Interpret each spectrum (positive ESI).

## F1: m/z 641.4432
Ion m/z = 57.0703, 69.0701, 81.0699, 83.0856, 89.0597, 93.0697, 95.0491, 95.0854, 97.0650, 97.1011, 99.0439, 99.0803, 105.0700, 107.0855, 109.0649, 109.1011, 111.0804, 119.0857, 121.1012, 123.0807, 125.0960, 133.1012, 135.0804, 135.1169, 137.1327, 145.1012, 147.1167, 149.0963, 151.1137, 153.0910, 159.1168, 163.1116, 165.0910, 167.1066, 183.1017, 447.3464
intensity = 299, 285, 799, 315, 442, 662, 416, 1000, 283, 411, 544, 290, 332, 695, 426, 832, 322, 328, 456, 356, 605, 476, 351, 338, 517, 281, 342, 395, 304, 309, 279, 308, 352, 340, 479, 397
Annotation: By mass alone: 137.1327 C10H17+, 119.0857 C9H11+, 105.0700 C8H9+, 97.1011 C7H13+, 89.0597 C4H9O2+, 83.0856 C6H11+, 69.0701 C5H9+, 57.0703 C4H9+. Commonly read as 89.0597 (polyethylene glycol unit), though other structures fit. Candidate ion formulas, none certain: C32H65O12+ (96% of fragment height). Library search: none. Eluted at 327 s.

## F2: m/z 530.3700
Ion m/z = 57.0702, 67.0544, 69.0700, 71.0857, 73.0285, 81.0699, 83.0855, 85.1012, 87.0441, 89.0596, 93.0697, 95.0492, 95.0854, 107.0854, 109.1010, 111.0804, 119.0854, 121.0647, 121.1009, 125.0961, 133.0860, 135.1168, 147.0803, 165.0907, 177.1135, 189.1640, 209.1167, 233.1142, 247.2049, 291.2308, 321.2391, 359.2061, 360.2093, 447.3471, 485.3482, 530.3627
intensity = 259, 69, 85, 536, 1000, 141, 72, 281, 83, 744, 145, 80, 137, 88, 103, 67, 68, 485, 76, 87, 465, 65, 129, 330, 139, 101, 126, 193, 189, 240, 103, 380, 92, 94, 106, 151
label = C4H9+, C5H7+, C5H9+, C5H11+, C3H5O2+, C6H9+, C6H11+, C6H13+, C4H7O2+, -, C7H9+, C6H7O+, C7H11+, C8H11+, C8H13+, C7H11O+, C9H11+, C8H9O+, C9H13+, -, -, C10H15+, C10H11O+, C10H13O2+, -, C14H21+, C12H17O3+, -, C17H27O+, C19H31O2+, C20H33O3+, C18H31O7+, -, -, C27H49O7+ (loss of CH3NO), precursor
Annotation: Tentatively CCCCCCCCc1ccc(OCCOCCOCCOCCOCCOCCOCC=O)cc1 or a related isomer (C28H48O8, [M+NH4]+). Eluted at 330 s.

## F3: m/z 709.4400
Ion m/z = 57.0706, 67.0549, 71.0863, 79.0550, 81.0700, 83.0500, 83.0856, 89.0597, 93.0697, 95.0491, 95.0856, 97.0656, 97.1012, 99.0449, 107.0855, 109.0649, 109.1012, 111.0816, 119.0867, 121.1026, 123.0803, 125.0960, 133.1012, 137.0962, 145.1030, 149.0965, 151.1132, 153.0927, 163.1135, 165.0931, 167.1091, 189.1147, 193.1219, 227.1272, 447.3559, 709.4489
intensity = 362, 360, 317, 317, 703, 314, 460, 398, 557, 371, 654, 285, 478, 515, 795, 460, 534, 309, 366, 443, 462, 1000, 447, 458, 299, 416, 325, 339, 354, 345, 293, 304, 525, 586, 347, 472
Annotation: By mass alone: 151.1132 C10H15O+, 121.1026 C9H13+, 97.1012 C7H13+, 89.0597 C4H9O2+, 83.0856 C6H11+, 79.0550 C6H7+, 71.0863 C5H11+, 67.0549 C5H7+, 57.0706 C4H9+. Commonly read as 89.0597 (polyethylene glycol unit), though other structures fit. No confident formula. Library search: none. Eluted at 328 s.

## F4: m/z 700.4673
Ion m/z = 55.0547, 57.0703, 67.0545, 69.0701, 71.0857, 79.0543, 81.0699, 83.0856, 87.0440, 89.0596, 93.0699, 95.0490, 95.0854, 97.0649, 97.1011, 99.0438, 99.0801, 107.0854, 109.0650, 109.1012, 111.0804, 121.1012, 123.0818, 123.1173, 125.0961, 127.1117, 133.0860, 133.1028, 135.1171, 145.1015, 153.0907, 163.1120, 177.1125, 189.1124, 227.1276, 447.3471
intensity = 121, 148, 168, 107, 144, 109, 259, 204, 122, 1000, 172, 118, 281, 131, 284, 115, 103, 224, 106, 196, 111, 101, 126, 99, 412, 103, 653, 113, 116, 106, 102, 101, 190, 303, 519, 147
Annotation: By mass alone: 145.1015 C11H13+, 135.1171 C10H15+, 123.1173 C9H15+, 97.1011 C7H13+, 89.0596 C4H9O2+, 87.0440 C4H7O2+, 83.0856 C6H11+, 71.0857 C5H11+, 69.0701 C5H9+, 67.0545 C5H7+, 57.0703 C4H9+, 55.0547 C4H7+. Commonly read as 89.0596 (polyethylene glycol unit), though other structures fit. No confident formula. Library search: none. Eluted at 329 s.

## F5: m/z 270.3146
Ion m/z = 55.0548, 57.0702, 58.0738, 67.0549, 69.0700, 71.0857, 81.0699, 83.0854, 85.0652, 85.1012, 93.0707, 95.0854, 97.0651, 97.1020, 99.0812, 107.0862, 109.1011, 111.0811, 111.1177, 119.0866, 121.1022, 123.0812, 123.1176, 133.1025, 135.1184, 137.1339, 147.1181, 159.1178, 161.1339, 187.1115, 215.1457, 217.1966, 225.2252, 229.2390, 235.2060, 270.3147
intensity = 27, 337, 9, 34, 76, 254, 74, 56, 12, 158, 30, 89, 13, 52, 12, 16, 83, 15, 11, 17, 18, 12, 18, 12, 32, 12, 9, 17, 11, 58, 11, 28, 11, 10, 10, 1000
label = C4H7+, C4H9+, -, -, C5H9+, C5H11+, -, C6H11+, -, C6H13+, -, -, -, C7H13+, -, -, -, -, -, -, -, -, -, -, -, -, -, -, -, -, -, -, -, -, -, precursor
Annotation: The ion is C18H40N+. This scan alone may not settle the call. Eluted at 329 s.

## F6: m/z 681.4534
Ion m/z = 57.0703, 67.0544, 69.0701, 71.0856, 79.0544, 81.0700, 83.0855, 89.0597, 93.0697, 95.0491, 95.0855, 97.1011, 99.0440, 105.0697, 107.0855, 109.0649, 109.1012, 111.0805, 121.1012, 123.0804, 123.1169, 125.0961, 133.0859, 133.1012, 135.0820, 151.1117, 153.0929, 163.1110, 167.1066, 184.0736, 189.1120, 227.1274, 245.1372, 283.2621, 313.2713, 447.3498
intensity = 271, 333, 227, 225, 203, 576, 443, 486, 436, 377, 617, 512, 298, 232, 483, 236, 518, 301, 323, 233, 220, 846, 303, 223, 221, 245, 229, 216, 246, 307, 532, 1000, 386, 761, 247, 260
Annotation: By mass alone: 97.1011 C7H13+, 89.0597 C4H9O2+, 83.0855 C6H11+, 71.0856 C5H11+, 69.0701 C5H9+, 67.0544 C5H7+, 57.0703 C4H9+. Commonly read as 89.0597 (polyethylene glycol unit), though other structures fit. Candidate ion formulas, none certain: C38H65O10+ (100% of fragment height). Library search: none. Eluted at 327 s.

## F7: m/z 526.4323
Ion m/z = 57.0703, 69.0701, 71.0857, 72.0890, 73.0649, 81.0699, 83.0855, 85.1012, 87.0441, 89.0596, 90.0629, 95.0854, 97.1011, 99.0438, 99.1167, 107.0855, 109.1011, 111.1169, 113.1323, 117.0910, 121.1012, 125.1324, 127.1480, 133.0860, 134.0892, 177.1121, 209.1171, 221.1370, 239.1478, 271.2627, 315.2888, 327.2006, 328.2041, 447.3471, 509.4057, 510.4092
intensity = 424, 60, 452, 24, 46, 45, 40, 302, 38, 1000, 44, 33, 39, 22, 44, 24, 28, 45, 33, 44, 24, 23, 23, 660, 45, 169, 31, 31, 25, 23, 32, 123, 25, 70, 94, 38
label = C4H9+, C5H9+, C5H11+, -, C4H9O+, C6H9+, C6H11+, C6H13+, -, -, -, -, -, -, C7H15+, -, -, C8H15+, -, C6H13O2+, -, -, -, -, -, -, -, -, -, -, -, C14H31O8+, -, -, C27H57O8+ (loss of NH3), -
Annotation: Likely formula C27H56O8 ([M+NH4]+, ion C27H60NO8+). This scan alone may not settle the call. Eluted at 326 s.
Possible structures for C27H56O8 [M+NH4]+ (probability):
  CCCCCCCCCCCCCOCCOCCOCCOCCOCCOCCOCCO: 0.29
  CC(C)CCCCCCCCCCOCCOCCOCCOCCOCCOCCOCCO: 0.07
  other: 0.64

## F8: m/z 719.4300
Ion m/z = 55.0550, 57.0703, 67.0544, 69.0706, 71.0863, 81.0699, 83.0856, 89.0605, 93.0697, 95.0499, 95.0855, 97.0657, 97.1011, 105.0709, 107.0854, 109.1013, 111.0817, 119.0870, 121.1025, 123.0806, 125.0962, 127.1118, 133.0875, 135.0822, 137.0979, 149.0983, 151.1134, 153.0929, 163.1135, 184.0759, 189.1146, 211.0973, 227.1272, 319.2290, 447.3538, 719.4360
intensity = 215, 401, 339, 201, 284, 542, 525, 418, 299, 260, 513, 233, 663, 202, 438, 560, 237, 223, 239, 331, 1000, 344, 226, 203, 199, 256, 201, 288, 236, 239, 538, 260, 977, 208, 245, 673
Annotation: By mass alone: 151.1134 C10H15O+, 121.1025 C9H13+, 111.0817 C7H11O+, 97.1011 C7H13+, 89.0605 C4H9O2+, 83.0856 C6H11+, 71.0863 C5H11+, 69.0706 C5H9+, 67.0544 C5H7+, 57.0703 C4H9+, 55.0550 C4H7+. Commonly read as 89.0605 (polyethylene glycol unit), though other structures fit. No confident formula. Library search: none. Eluted at 329 s.

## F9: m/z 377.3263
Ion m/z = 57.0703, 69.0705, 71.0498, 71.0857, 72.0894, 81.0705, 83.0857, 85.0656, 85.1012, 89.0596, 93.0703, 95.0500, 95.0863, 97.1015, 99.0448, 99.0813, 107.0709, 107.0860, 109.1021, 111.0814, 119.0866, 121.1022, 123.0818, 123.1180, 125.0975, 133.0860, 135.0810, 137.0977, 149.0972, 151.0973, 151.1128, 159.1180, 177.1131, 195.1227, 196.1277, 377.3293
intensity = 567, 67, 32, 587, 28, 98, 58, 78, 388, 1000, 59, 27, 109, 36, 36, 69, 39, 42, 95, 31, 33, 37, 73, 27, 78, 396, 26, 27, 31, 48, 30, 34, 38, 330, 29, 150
label = C4H9+, C5H9+, -, C5H11+, -, C6H9+, C6H11+, C5H9O+, C6H13+, -, C7H9+, -, C7H11+, -, -, C6H11O+, -, C8H11+, C8H13+, -, -, -, -, -, -, -, -, -, -, C6H15O4+, -, -, -, C8H19O5+, -, precursor
Annotation: Tentatively 2-[2-[2-(2-tridecoxyethoxy)ethoxy]ethoxy]ethanol, CCCCCCCCCCCCCOCCOCCOCCOCCO or a related isomer (C21H44O5, [M+H]+). Eluted at 328 s.
Possible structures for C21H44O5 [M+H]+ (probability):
  2-[2-[2-(2-tridecoxyethoxy)ethoxy]ethoxy]ethanol, CCCCCCCCCCCCCOCCOCCOCCOCCO: 0.56
  other: 0.44

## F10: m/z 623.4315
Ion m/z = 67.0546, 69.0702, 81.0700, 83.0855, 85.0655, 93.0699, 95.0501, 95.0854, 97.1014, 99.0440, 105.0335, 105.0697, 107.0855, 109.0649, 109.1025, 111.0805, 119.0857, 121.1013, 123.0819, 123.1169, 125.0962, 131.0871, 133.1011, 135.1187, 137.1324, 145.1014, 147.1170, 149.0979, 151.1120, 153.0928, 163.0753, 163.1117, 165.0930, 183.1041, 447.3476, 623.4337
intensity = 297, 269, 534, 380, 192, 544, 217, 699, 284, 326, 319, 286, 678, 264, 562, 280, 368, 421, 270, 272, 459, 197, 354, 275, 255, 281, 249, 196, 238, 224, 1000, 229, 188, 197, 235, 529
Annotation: By mass alone: 147.1170 C11H15+, 145.1014 C11H13+, 121.1013 C9H13+, 119.0857 C9H11+, 109.1025 C8H13+, 97.1014 C7H13+, 83.0855 C6H11+, 69.0702 C5H9+, 67.0546 C5H7+. No confident formula. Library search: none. Eluted at 327 s.

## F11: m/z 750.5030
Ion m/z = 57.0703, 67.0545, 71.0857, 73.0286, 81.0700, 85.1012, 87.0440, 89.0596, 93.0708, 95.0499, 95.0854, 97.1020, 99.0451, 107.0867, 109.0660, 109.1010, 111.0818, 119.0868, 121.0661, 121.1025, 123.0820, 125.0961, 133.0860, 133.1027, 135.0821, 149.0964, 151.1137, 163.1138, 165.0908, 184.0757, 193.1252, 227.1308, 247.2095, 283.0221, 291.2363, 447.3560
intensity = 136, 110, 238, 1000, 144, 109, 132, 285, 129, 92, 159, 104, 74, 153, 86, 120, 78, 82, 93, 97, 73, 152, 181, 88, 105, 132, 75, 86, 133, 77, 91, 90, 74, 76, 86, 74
label = C4H9+, C5H7+, C5H11+, C3H5O2+, C6H9+, C6H13+, C4H7O2+, -, C7H9+, C6H7O+, C7H11+, C7H13+, C5H7O2+, C8H11+, C7H9O+, C8H13+, C7H11O+, C9H11+, C8H9O+, C9H13+, -, -, -, C10H13+, -, C10H13O+, -, -, C10H13O2+, C12H10NO+, -, -, -, -, -, -
Annotation: Ion formula probably C42H73NO8P+. This scan alone may not settle the call. Eluted at 328 s.

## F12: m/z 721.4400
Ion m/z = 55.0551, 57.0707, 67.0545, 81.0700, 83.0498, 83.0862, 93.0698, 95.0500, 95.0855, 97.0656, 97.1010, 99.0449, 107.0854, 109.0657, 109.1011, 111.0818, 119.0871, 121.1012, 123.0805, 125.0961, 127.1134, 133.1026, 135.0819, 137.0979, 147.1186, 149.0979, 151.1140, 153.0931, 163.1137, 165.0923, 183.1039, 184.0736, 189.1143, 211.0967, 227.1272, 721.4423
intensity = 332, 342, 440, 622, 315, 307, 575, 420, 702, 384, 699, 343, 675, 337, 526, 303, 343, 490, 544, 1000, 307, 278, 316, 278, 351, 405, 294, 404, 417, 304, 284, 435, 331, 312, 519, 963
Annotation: By mass alone: 111.0818 C7H11O+, 97.1010 C7H13+, 83.0862 C6H11+, 67.0545 C5H7+, 57.0707 C4H9+, 55.0551 C4H7+. No confident formula. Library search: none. Eluted at 328 s.

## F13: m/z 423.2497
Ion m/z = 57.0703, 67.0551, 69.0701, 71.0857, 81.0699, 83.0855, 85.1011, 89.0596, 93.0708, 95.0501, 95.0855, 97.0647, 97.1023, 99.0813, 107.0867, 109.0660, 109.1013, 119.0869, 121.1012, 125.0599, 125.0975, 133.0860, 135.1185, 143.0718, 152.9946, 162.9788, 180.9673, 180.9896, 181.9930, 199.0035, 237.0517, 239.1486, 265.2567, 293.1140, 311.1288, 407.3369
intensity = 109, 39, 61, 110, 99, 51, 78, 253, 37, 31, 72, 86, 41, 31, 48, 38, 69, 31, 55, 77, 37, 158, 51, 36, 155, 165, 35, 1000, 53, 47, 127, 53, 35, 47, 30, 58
label = C4H9+, -, C5H9+, C5H11+, C6H9+, C6H11+, C6H13+, C4H9O2+, -, -, C7H11+, C6H9O+, C7H13+, -, C8H11+, -, C8H13+, -, C9H13+, C7H9O2+, -, C6H13O3+, C10H15+, -, C3H6O5P+, C4H4O5P+, -, C4H6O6P+, -, -, C8H14O6P+, -, -, C12H22O6P+, -, -
Annotation: Likely formula C20H39O7P ([M+H]+, ion C20H40O7P+). Eluted at 327 s.
Possible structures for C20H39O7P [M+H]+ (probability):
  dibutyl 2-dibutoxyphosphorylbutanedioate, CCCCOC(=O)CC(C(=O)OCCCC)P(=O)(OCCCC)OCCCC: 0.53
  other: 0.47

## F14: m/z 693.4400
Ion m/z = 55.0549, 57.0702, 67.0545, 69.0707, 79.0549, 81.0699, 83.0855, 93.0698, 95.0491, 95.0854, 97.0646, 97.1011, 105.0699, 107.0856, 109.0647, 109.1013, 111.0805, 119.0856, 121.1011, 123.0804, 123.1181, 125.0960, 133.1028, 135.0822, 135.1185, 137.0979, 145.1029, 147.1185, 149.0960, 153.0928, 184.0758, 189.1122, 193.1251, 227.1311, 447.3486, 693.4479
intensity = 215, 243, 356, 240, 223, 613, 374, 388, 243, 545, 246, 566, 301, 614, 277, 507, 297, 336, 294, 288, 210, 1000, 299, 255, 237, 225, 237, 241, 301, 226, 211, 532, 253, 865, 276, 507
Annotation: By mass alone: 123.1181 C9H15+, 109.1013 C8H13+, 97.1011 C7H13+, 83.0855 C6H11+, 79.0549 C6H7+, 69.0707 C5H9+, 67.0545 C5H7+, 57.0702 C4H9+, 55.0549 C4H7+. No confident formula. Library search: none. Eluted at 328 s.

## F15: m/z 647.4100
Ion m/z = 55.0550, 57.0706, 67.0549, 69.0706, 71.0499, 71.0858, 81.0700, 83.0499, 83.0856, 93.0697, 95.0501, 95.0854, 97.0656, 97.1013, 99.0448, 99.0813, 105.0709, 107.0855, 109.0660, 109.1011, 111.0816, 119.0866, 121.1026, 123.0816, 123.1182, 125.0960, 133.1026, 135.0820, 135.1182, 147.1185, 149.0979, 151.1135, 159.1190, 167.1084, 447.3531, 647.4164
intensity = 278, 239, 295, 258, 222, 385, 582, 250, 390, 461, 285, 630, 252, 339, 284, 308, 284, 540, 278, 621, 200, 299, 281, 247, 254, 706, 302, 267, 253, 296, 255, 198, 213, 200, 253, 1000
label = C4H7+, C4H9+, C5H7+, C5H9+, C4H7O+, C5H11+, C6H9+, C5H7O+, C6H11+, C7H9+, C6H7O+, C7H11+, C6H9O+, C7H13+, C5H7O2+, C6H11O+, C8H9+, C8H11+, C7H9O+, C8H13+, C7H11O+, C9H11+, C9H13+, -, C9H15+, -, C10H13+, C9H11O+, C10H15+, -, -, -, -, -, -, precursor
Annotation: Ion formula probably C35H60NaO9+. This ion alone may not settle the call. Eluted at 328 s.

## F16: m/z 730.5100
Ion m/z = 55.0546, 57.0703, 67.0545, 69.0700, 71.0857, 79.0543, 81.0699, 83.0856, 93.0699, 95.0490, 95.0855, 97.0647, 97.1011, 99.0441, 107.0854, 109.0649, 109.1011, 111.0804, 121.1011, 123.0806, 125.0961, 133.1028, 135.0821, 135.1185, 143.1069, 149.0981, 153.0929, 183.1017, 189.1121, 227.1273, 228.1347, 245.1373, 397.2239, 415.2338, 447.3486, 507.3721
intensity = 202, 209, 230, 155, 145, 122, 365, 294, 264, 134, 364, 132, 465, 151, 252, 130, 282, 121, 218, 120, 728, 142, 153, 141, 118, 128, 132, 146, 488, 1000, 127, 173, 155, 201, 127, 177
label = C4H7+, C4H9+, C5H7+, C5H9+, C5H11+, C6H7+, C6H9+, C6H11+, C7H9+, C6H7O+, C7H11+, C6H9O+, C7H13+, C5H7O2+, C8H11+, C7H9O+, C8H13+, C7H11O+, C9H13+, -, -, C10H13+, -, C10H15+, C8H15O2+, -, -, C10H15O3+, C9H17O4+, C12H19O4+, -, C12H21O5+, C21H33O7+, C21H35O8+, C28H47O4+, C30H51O6+
Annotation: Ion formula probably C39H72NO11+. Eluted at 329 s.

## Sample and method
Organism or sample type: Homo sapiens
Acquired on: Q Exactive
Preparation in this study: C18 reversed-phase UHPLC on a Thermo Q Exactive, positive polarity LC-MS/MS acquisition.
Method: C18 RP-UHPLC, positive mode, Q Exactive
Material: feces
Project: ONR HumanStudy
